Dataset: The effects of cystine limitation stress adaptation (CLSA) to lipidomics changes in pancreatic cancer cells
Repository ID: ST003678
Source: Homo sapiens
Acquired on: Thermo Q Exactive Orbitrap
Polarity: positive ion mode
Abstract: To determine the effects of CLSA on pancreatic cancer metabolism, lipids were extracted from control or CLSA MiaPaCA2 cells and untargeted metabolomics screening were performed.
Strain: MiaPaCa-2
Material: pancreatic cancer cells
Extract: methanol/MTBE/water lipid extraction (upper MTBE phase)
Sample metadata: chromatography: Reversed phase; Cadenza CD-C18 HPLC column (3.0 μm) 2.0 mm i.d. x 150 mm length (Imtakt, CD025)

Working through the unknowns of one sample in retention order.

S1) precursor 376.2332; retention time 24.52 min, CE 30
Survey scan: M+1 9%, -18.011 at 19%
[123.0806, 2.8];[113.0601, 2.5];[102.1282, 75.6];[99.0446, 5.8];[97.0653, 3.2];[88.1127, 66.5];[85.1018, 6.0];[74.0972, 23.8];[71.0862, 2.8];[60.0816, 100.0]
Ion formula probably C18H34NO7+. The call may need more than this one scan.
Fragment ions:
  m/z 85.1018 C6H13+
  m/z 99.0446 C5H7O2+

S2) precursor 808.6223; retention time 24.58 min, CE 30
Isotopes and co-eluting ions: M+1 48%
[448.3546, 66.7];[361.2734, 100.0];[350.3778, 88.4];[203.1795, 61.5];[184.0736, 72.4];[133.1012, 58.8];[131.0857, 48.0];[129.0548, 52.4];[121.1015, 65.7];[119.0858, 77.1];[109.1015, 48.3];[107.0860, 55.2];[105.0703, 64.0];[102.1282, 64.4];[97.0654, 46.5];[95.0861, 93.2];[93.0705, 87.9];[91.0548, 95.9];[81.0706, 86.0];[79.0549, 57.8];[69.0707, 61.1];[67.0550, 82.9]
Ion formula probably C47H87NO7P+. Class: Glycerophospholipids.
Fragment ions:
  m/z 67.0550 C5H7+
  m/z 69.0707 C5H9+
  m/z 79.0549 C6H7+
  m/z 81.0706 C6H9+
  m/z 91.0548 C7H7+
  m/z 93.0705 C7H9+
  m/z 95.0861 C7H11+
  m/z 97.0654 C6H9O+
  m/z 102.1282 C6H16N+
  m/z 105.0703 C8H9+
  m/z 107.0860 C8H11+
  m/z 109.1015 C8H13+
  m/z 119.0858 C9H11+
  m/z 121.1015 C9H13+
  m/z 129.0548 C6H9O3+
  m/z 131.0857 C10H11+
  m/z 133.1012 C10H13+
  m/z 184.0736 C5H15NO4P+
  m/z 203.1795 C15H23+
  m/z 350.3778 C24H48N+
  m/z 361.2734 C23H37O3+
  m/z 448.3546 C24H51NO4P+

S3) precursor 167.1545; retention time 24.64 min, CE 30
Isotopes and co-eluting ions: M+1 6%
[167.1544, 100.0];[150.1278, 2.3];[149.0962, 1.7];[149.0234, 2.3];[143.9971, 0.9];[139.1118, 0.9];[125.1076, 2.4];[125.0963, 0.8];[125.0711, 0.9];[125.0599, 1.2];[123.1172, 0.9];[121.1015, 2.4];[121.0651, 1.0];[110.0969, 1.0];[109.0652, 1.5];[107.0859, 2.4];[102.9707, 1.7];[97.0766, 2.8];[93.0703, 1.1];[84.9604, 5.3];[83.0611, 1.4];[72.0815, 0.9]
Ion formula probably C10H19N2+.

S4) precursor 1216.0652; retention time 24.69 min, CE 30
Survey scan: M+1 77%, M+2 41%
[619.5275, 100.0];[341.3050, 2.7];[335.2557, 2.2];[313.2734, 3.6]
Composition C74H144NaO10+; not identified further. This ion alone may not settle the call. Some main peaks are unassigned, so the spectrum may be mixed.

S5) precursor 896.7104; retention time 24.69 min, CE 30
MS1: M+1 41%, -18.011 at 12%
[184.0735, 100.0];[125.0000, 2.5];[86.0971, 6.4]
Probably PC 44:3, C52H98NO8P, as [M+H]+.
Fragment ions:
  m/z 86.0971 C5H12N+
  m/z 184.0735 C5H15NO4P+

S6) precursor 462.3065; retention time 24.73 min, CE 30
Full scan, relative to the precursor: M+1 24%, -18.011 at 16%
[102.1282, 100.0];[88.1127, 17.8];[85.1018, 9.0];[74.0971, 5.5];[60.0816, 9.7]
Candidate ion formulas, none certain: C23H44NO8+ (score 0.88, explains 91%). By mass alone: 102.1282 C6H16N+, 88.1127 C5H14N+, 85.1018 C6H13+, 74.0971 C4H12N+, 60.0816 C3H10N+.

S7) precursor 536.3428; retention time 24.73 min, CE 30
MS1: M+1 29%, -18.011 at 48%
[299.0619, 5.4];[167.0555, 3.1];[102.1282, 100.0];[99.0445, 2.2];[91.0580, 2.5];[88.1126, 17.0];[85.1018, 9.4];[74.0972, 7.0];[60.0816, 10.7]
Candidate ion formulas, none certain: C26H50NO10+ (score 0.89, explains 85%). By mass alone: 102.1282 C6H16N+, 88.1126 C5H14N+, 85.1018 C6H13+, 74.0972 C4H12N+, 60.0816 C3H10N+.

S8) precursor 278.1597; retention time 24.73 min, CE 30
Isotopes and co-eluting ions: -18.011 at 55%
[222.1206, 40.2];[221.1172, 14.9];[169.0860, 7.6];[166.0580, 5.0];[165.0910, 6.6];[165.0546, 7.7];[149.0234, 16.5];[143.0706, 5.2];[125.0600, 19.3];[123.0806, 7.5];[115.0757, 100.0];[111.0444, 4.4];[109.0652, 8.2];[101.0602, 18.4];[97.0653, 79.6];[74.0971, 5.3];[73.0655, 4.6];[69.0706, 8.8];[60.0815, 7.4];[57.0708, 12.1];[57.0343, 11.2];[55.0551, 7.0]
C12H24NO6+; most likely C12H20O6 as [M+NH4]+. No structure assigned.
Fragment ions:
  m/z 55.0551 C4H7+
  m/z 57.0343 C3H5O+
  m/z 57.0708 C4H9+
  m/z 69.0706 C5H9+
  m/z 73.0655 C4H9O+
  m/z 97.0653 C6H9O+
  m/z 101.0602 C5H9O2+
  m/z 109.0652 C7H9O+
  m/z 111.0444 C6H7O2+
  m/z 115.0757 C6H11O2+
  m/z 123.0806 C8H11O+
  m/z 125.0600 C7H9O2+
  m/z 143.0706 C7H11O3+
  m/z 149.0234 C8H5O3+
  m/z 165.0546 C9H9O3+
  m/z 165.0910 C10H13O2+
  m/z 169.0860 C9H13O3+

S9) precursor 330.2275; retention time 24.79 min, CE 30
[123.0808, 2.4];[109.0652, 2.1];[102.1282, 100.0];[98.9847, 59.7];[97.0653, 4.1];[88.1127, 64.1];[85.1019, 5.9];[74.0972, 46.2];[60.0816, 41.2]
Ion formula probably C17H32NO5+. This ion alone may not settle the call. The spectrum may be mixed.
Fragment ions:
  m/z 60.0816 C3H10N+
  m/z 74.0972 C4H12N+
  m/z 85.1019 C6H13+
  m/z 88.1127 C5H14N+
  m/z 97.0653 C6H9O+
  m/z 102.1282 C6H16N+

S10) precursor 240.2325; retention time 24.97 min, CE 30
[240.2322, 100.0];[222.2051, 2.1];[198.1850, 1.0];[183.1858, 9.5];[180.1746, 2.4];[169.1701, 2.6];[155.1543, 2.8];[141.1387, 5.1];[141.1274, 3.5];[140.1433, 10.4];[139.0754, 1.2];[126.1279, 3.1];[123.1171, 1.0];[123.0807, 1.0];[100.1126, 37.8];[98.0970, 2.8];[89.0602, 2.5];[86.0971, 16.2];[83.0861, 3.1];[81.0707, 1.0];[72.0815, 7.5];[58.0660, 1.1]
C15H30NO+; most likely C15H29NO as [M+H]+. No structure assigned.
Fragment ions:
  m/z 72.0815 C4H10N+
  m/z 83.0861 C6H11+
  m/z 86.0971 C5H12N+
  m/z 98.0970 C6H12N+
  m/z 100.1126 C6H14N+
  m/z 126.1279 C8H16N+
  m/z 140.1433 C9H18N+
  m/z 141.1274 C9H17O+ loss of C6H13N
  m/z 180.1746 C12H22N+ loss of C3H8O
  m/z 240.2322 precursor

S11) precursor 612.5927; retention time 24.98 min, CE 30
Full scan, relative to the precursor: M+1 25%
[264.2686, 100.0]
Ion formula probably C38H78NO4+.
Fragment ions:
  m/z 264.2686 C18H34N+

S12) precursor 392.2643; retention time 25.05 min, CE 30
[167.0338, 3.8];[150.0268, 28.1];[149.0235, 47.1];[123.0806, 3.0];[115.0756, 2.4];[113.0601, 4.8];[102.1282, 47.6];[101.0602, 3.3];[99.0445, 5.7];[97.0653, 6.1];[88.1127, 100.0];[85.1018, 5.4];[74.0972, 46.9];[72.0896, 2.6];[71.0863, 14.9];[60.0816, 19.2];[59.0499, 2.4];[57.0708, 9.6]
By mass alone: 102.1282 C6H16N+, 99.0445 C5H7O2+, 97.0653 C6H9O+, 88.1127 C5H14N+, 85.1018 C6H13+, 74.0972 C4H12N+, 71.0863 C5H11+, 60.0816 C3H10N+, 57.0708 C4H9+. The spectrum may be mixed.

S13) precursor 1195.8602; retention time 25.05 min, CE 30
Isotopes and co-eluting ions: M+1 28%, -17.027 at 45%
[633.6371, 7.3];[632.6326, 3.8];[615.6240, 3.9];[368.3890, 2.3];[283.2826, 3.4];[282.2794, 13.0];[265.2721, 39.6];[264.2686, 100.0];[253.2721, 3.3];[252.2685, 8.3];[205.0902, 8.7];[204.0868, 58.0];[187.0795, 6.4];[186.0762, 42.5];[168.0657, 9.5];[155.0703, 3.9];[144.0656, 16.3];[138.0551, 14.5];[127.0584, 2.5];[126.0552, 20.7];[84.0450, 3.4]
Tentatively CCCCCCCCCCCCCC=CC(O)C(COC1OC(CO)C(OC2OC(CO)C(O)C(OC3OC(CO)C(O)C(O)C3NC(C)=O)C2O)C(O)C1O)NC(=O)CCCCCCCCCCCCCCCCCCCCCCC or a related isomer (C62H116N2O18, [M+NH4]+). The selected precursor is its M+1 isotope peak.

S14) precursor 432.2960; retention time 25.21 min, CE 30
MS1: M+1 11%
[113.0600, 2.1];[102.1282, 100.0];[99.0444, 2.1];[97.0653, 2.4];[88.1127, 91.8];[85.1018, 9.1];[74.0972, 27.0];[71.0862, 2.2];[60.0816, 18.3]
Ion formula probably C22H42NO7+.
Fragment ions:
  m/z 85.1018 C6H13+

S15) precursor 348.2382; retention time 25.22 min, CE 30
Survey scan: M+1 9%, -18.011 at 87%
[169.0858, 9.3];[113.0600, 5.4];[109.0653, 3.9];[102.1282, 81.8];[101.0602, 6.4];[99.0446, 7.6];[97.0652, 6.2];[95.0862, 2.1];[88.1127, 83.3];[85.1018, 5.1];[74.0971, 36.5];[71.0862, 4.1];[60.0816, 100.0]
Ion formula probably C17H34NO6+.
Fragment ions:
  m/z 71.0862 C5H11+
  m/z 85.1018 C6H13+
  m/z 97.0652 C6H9O+
  m/z 99.0446 C5H7O2+
  m/z 101.0602 C5H9O2+
  m/z 113.0600 C6H9O2+
  m/z 169.0858 C9H13O3+

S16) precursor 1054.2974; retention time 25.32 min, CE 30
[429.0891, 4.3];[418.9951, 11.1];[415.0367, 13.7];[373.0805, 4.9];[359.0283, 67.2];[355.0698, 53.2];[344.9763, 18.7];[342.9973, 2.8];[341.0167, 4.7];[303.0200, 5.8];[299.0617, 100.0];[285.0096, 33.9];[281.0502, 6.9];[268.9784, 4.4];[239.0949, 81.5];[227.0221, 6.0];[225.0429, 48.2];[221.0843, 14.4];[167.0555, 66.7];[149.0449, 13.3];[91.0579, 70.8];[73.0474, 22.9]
Reads as siloxane background ion.

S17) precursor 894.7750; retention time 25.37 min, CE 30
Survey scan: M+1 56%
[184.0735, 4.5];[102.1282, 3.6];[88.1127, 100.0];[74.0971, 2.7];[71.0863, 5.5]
By mass alone: 88.1127 C5H14N+, 71.0863 C5H11+.

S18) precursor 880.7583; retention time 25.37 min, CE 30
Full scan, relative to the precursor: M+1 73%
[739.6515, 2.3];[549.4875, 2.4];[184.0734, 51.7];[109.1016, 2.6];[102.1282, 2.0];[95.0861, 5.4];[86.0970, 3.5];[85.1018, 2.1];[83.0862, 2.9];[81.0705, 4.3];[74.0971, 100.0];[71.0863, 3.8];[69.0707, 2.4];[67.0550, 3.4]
By mass alone: 95.0861 C7H11+, 74.0971 C4H12N+.

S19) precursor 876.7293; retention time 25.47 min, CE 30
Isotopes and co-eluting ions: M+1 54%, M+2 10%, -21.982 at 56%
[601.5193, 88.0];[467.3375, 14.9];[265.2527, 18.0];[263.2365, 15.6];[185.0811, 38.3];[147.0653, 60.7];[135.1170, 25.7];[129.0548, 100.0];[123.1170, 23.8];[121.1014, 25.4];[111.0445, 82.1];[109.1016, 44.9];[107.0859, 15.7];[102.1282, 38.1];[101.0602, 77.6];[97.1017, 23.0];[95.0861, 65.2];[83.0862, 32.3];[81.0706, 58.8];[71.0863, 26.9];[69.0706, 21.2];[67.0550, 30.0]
By mass alone: 135.1170 C10H15+, 129.0548 C6H9O3+, 123.1170 C9H15+, 121.1014 C9H13+, 111.0445 C6H7O2+, 109.1016 C8H13+, 107.0859 C8H11+, 102.1282 C6H16N+, 101.0602 C5H9O2+, 97.1017 C7H13+, 95.0861 C7H11+, 83.0862 C6H11+, 81.0706 C6H9+, 71.0863 C5H11+, 69.0706 C5H9+, 67.0550 C5H7+.

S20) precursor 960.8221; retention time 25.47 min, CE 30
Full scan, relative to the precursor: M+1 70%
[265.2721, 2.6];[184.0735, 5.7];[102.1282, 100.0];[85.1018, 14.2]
By mass alone: 102.1282 C6H16N+, 85.1018 C6H13+.

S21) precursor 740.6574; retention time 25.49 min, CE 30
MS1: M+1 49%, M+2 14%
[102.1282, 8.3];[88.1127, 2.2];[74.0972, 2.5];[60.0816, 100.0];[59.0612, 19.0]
By mass alone: 102.1282 C6H16N+, 60.0816 C3H10N+, 59.0612 C2H7N2+.

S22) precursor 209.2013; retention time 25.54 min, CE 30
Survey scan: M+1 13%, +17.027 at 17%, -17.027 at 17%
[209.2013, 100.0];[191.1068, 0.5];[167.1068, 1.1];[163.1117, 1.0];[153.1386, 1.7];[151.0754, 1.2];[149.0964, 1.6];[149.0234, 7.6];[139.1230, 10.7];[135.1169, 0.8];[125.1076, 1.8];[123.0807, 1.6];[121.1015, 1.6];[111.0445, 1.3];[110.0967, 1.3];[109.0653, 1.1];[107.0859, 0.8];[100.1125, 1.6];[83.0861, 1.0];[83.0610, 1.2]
Ion formula probably C13H25N2+.
Fragment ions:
  m/z 83.0610 C4H7N2+
  m/z 83.0861 C6H11+
  m/z 100.1125 C6H14N+
  m/z 107.0859 C8H11+
  m/z 110.0967 C7H12N+ loss of C6H13N
  m/z 121.1015 C9H13+ loss of C4H12N2
  m/z 125.1076 C7H13N2+ loss of C6H12
  m/z 135.1169 C10H15+ loss of C3H10N2
  m/z 139.1230 C8H15N2+ loss of C5H10
  m/z 153.1386 C9H17N2+ loss of C4H8
  m/z 209.2013 precursor
